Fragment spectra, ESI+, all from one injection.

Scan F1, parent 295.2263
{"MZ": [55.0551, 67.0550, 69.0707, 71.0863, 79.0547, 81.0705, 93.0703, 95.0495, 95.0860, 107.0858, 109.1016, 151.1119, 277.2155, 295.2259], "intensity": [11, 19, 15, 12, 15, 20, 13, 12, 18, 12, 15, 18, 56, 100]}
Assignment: Composition C18H31O3+; not identified further. Eluted at 1806 s.
Assigned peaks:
  295.2259: C18H31O3+ (precursor)
  151.1119: C10H15O+
  109.1016: C8H13+
  107.0858: C8H11+
  95.0860: C7H11+
  95.0495: C6H7O+
  93.0703: C7H9+
  81.0705: C6H9+
  79.0547: C6H7+
  71.0863: C5H11+
  69.0707: C5H9+
  67.0550: C5H7+
  55.0551: C4H7+

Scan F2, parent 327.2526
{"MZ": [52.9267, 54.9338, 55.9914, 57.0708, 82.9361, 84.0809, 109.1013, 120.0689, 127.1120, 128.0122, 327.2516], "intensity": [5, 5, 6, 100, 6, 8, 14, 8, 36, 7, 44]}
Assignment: Ion formula probably C19H35O4+. Eluted at 1814 s.
Assigned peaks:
  327.2516: C19H35O4+ (precursor)
  127.1120: C8H15O+
  109.1013: C8H13+
  57.0708: C4H9+

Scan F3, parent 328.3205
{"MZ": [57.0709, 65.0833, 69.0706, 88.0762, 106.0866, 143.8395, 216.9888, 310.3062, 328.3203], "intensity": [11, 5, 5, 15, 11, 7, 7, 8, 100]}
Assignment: Composition C20H42NO2+; not identified further. A better scan would help confirm this. Eluted at 1818 s.
Chance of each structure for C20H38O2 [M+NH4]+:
  0.20 Prostanoic acid, CCCCCCCCC1CCCC1CCCCCCC(=O)O
  0.80 other
Assigned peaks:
  328.3203: C20H42NO2+ (precursor)
  106.0866: C4H12NO2+
  88.0762: C4H10NO+
  69.0706: C5H9+
  57.0709: C4H9+

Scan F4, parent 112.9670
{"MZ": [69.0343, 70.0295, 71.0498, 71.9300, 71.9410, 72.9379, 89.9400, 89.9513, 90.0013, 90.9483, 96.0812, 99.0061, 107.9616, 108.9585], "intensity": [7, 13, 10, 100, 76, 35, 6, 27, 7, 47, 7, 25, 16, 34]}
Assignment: Likely inorganic or metal-containing ion. Eluted at 1819 s.

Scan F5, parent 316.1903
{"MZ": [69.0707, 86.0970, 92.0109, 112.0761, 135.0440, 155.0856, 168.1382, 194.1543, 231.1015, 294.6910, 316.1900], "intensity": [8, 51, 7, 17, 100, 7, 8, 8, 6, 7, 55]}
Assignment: Likely piperettine, O=C(CCCCC=Cc1ccc2c(c1)OCO2)N1CCCCC1 (C19H25NO3, [M+H]+). Likely class: Benzodioxoles. Eluted at 1820 s.
Chance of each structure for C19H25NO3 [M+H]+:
  0.77 piperettine, O=C(CCCCC=Cc1ccc2c(c1)OCO2)N1CCCCC1
  0.23 other
Assigned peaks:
  316.1900: C19H26NO3+ (precursor)
  231.1015: C14H15O3+ (*C(=O)CCCCC=Cc1ccc2c(c1)OCO2)
  194.1543: C12H20NO+ (*C=CCCCCC(=O)N1CCCCC1)
  168.1382: C10H18NO+ (*CCCCC(=O)N1CCCCC1)
  155.0856: C12H11+
  135.0440: C8H7O2+
  112.0761: C6H10NO+ (*C(=O)N1CCCCC1)
  86.0970: C5H12N+ (*N1CCCCC1)
  69.0707: C5H9+

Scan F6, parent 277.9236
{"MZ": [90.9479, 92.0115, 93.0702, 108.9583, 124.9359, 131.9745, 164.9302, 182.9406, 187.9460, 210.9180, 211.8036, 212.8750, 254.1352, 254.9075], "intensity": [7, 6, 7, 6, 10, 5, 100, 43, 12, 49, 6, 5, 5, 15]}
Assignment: Likely inorganic or metal-containing ion. Eluted at 1826 s.

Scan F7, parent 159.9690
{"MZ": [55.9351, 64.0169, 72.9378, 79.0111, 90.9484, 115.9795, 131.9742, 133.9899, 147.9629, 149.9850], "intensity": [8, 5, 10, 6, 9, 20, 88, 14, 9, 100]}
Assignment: Likely inorganic or metal-containing ion. Eluted at 1834 s.

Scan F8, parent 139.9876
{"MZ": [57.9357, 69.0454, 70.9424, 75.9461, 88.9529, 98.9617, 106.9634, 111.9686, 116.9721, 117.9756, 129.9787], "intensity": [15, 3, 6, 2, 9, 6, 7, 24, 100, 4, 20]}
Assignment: Likely inorganic or metal-containing ion. Eluted at 1850 s.

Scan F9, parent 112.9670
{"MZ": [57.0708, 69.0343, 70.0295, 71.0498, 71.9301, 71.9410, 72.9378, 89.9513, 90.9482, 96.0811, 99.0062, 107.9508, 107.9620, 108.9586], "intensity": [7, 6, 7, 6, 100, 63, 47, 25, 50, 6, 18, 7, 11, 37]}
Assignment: Likely inorganic or metal-containing ion. Eluted at 1885 s.

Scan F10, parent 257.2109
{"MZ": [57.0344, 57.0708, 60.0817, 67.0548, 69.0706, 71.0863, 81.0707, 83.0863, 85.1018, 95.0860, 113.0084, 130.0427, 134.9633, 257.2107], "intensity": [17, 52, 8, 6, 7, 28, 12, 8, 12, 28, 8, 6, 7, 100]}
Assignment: A weak lead: MG 12:0, C15H30O4, [M+H-H2O]+. Eluted at 1913 s.
Assigned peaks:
  257.2107: C15H29O3+ (precursor)
  95.0860: C7H11+
  85.1018: C6H13+
  83.0863: C6H11+
  81.0707: C6H9+
  71.0863: C5H11+
  69.0706: C5H9+
  67.0548: C5H7+
  57.0708: C4H9+
  57.0344: C3H5O+

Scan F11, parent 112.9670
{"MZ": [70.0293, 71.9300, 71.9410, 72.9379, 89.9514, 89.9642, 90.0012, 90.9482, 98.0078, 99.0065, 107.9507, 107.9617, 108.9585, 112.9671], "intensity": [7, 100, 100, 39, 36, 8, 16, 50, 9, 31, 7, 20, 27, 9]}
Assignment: Likely inorganic or metal-containing ion. Eluted at 1917 s.

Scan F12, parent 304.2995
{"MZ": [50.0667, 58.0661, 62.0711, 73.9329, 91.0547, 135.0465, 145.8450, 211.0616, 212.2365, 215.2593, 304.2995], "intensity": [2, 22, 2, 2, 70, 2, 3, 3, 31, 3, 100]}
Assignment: Tentatively Benzododecinium, CCCCCCCCCCCC[N+](C)(C)Cc1ccccc1 or a related isomer (C21H38N, [M]+). The call may need more than this one scan. Eluted at 1924 s.
Chance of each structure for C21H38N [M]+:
  0.59 Benzododecinium, CCCCCCCCCCCC[N+](C)(C)Cc1ccccc1
  0.41 other
Assigned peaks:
  304.2995: C21H38N+ (precursor)
  91.0547: C7H7+
  58.0661: C3H8N+

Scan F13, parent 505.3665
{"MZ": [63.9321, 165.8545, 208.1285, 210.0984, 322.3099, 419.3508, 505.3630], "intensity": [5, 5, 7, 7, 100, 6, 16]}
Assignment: Ion formula probably C26H53N2O5S+. Eluted at 1928 s.

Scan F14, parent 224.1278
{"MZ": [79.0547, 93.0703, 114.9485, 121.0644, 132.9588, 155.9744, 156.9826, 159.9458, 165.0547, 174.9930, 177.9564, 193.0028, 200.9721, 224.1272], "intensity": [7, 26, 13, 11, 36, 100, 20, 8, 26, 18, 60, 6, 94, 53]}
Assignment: Neutral losses: C3H9N to 165.0547. By mass alone: 93.0703 C7H9+, 79.0547 C6H7+. Eluted at 1929 s.

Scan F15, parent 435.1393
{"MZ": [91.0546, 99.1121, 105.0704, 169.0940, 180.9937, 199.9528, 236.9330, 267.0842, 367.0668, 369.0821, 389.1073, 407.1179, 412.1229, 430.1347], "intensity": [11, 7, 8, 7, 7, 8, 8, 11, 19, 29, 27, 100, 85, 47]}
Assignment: By mass alone: 105.0704 C8H9+, 91.0546 C7H7+. Eluted at 1949 s.

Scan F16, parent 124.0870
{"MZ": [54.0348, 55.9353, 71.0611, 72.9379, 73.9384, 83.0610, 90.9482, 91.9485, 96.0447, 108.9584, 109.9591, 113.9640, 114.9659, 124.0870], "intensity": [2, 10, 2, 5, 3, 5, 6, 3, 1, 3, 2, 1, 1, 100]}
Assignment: Likely inorganic or metal-containing ion. Eluted at 1963 s.

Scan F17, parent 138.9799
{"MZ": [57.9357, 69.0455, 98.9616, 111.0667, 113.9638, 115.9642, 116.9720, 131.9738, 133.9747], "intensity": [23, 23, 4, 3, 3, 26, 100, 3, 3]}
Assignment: Likely inorganic or metal-containing ion. Eluted at 1964 s.

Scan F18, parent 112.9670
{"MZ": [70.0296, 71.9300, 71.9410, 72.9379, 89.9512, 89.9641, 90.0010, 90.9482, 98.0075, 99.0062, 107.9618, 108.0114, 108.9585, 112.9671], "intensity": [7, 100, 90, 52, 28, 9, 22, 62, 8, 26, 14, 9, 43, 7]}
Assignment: Likely inorganic or metal-containing ion. Eluted at 1965 s.

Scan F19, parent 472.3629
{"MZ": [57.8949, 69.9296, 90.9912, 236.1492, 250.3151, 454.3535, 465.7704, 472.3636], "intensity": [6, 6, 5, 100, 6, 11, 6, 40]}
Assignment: Ion formula probably C26H50NO6+. Eluted at 1975 s.
Assigned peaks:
  472.3636: C26H50NO6+ (precursor)
  454.3535: C26H48NO5+ (loss of H2O)
  236.1492: C10H22NO5+

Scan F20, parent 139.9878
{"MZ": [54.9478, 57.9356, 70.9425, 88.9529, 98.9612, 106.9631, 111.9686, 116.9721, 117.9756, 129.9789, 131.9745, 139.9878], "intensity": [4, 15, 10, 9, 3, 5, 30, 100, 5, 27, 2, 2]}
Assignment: Likely inorganic or metal-containing ion. Eluted at 1979 s.

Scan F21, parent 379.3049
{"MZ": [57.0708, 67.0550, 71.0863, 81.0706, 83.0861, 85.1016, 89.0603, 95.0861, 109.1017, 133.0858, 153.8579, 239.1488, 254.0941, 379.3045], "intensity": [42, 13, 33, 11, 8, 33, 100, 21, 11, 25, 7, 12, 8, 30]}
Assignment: Tentatively 2-[2-[2-[2-(2-decoxyethoxy)ethoxy]ethoxy]ethoxy]ethanol, CCCCCCCCCCOCCOCCOCCOCCOCCO or a related isomer (C20H42O6, [M+H]+). Eluted at 1981 s.
Chance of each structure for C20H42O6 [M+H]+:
  0.59 2-[2-[2-[2-(2-decoxyethoxy)ethoxy]ethoxy]ethoxy]ethanol, CCCCCCCCCCOCCOCCOCCOCCOCCO
  0.03 CCCCCCC(C)CCOCCOCCOCCOCCOCCO
  0.38 other
Assigned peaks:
  379.3045: C20H43O6+ (precursor)
  239.1488: C10H23O6+
  133.0858: C6H13O3+
  109.1017: C8H13+
  95.0861: C7H11+
  89.0603: C4H9O2+
  85.1016: C6H13+
  83.0861: C6H11+
  81.0706: C6H9+
  71.0863: C5H11+
  67.0550: C5H7+
  57.0708: C4H9+

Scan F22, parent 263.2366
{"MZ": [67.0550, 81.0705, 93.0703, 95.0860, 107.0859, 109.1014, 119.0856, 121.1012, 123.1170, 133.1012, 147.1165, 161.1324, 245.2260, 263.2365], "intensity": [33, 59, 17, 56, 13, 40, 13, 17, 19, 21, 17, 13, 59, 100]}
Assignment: Composition C18H31O+; not identified further. Likely class: Fatty Acyls. Eluted at 2019 s.
Assigned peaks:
  263.2365: C18H31O+ (precursor)
  161.1324: C12H17+
  147.1165: C11H15+
  133.1012: C10H13+
  123.1170: C9H15+
  121.1012: C9H13+
  119.0856: C9H11+
  109.1014: C8H13+
  107.0859: C8H11+
  95.0860: C7H11+
  93.0703: C7H9+
  81.0705: C6H9+
  67.0550: C5H7+

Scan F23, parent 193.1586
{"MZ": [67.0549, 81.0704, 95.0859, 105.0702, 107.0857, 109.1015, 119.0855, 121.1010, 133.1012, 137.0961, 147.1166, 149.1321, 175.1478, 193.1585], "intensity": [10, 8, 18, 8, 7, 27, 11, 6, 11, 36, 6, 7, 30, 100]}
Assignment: C13H21O+; most likely C13H20O as [M+H]+. No structure assigned. Eluted at 2025 s.
Chance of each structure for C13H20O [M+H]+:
  0.29 beta-ionone, CC(=O)C=CC1=C(C)CCCC1(C)C
  0.04 2-methyl-3-(2,6,6-trimethylcyclohex-2-en-1-yl)prop-2-enal, CC(C=O)=CC1C(C)=CCCC1(C)C
  0.04 3a,6-dimethyl-6a-propan-2-yl-3,4-dihydro-1H-pentalen-2-one, CC1=CCC2(C)CC(=O)CC12C(C)C
  0.03 CC(C)=C1CCC2(C)CC(=O)CC12C
  0.60 other
Assigned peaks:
  193.1585: C13H21O+ (precursor)
  175.1478: C13H19+ (loss of H2O)
  149.1321: C11H17+ (loss of C2H4O)
  147.1166: C11H15+ (loss of C2H6O)
  137.0961: C9H13O+ (loss of C4H8)
  133.1012: C10H13+ (loss of C3H8O)
  121.1010: C9H13+ (loss of C4H8O)
  119.0855: C9H11+ (loss of C4H10O)
  109.1015: C8H13+ (loss of C5H8O)
  107.0857: C8H11+ (loss of C5H10O)
  105.0702: C8H9+ (loss of C5H12O)
  95.0859: C7H11+ (loss of C6H10O)
  81.0704: C6H9+
  67.0549: C5H7+

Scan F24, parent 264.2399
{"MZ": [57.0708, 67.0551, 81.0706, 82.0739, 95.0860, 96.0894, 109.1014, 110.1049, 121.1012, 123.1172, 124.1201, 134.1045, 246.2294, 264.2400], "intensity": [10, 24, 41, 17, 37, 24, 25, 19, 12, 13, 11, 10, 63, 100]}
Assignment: Composition C18H31O+; not identified further. Likely class: Fatty Acyls. What was isolated is the M+1 isotope of that ion. Eluted at 2030 s.

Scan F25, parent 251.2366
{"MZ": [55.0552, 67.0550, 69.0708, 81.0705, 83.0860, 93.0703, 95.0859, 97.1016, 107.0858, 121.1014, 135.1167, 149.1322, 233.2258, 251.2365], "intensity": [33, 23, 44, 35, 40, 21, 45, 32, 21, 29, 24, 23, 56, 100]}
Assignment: Composition C17H31O+; not identified further. Eluted at 2040 s.
Assigned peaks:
  251.2365: C17H31O+ (precursor)
  149.1322: C11H17+
  135.1167: C10H15+
  121.1014: C9H13+
  107.0858: C8H11+
  97.1016: C7H13+
  95.0859: C7H11+
  93.0703: C7H9+
  83.0860: C6H11+
  81.0705: C6H9+
  69.0708: C5H9+
  67.0550: C5H7+
  55.0552: C4H7+

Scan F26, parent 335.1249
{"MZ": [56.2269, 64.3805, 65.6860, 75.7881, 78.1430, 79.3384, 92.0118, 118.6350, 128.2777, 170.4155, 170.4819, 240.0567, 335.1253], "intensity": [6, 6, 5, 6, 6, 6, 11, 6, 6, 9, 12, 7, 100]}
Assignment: Ion formula probably C19H20NaO4+. A better scan would help confirm this. Eluted at 2070 s.

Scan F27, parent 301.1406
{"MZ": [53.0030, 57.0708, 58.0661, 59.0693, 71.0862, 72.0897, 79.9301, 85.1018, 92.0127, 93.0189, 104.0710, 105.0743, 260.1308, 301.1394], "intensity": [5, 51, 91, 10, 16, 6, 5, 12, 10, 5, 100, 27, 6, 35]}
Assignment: Composition C16H22NaO4+; not identified further. This ion alone may not settle the call. Eluted at 2117 s.

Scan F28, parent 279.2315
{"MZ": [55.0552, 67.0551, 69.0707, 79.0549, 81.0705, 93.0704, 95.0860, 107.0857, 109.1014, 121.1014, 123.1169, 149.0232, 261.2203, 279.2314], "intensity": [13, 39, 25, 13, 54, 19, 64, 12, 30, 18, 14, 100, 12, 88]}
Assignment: Composition C18H31O2+; not identified further. Likely class: Fatty Acyls. Eluted at 2120 s.
Assigned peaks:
  279.2314: C18H31O2+ (precursor)
  123.1169: C9H15+
  121.1014: C9H13+
  109.1014: C8H13+
  107.0857: C8H11+
  95.0860: C7H11+
  93.0704: C7H9+
  81.0705: C6H9+
  79.0549: C6H7+
  69.0707: C5H9+
  67.0551: C5H7+
  55.0552: C4H7+

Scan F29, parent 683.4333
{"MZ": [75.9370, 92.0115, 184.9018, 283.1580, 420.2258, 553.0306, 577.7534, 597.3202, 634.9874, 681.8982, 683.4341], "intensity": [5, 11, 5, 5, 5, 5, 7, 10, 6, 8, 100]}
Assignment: Composition C35H64NaO11+; not identified further. This ion alone may not settle the call. Eluted at 2165 s.

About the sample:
Acquired on: Q Exactive
Study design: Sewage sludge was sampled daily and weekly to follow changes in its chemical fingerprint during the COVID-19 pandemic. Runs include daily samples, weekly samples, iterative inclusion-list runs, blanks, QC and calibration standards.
Method: iterative inclusion list acquisition
Material: sewage sludge
Project: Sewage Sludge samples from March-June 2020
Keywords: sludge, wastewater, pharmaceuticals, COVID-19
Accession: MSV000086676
